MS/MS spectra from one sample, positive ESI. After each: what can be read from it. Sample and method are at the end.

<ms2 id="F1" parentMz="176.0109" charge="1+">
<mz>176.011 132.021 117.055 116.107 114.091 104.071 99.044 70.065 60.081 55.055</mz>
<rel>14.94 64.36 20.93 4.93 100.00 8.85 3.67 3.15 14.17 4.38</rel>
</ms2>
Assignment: Composition C7H7KNO2+; not identified further. Another ion of the same compound would help confirm this. Retention time: 0.3 min.

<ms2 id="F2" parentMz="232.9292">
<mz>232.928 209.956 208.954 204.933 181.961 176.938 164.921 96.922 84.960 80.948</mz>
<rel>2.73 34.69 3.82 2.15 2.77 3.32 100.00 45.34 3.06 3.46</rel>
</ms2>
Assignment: Likely inorganic or metal-containing ion. Retention time: 0.3 min.

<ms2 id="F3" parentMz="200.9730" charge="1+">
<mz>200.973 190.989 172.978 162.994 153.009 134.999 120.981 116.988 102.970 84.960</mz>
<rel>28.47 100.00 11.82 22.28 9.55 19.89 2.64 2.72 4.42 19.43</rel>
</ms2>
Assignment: Reads as calcium adduct ion (CaC8H3NO3+). Retention time: 0.2 min.

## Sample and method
Source given for the study: environmental samples
Mass spectrometer: Q Exactive
Method: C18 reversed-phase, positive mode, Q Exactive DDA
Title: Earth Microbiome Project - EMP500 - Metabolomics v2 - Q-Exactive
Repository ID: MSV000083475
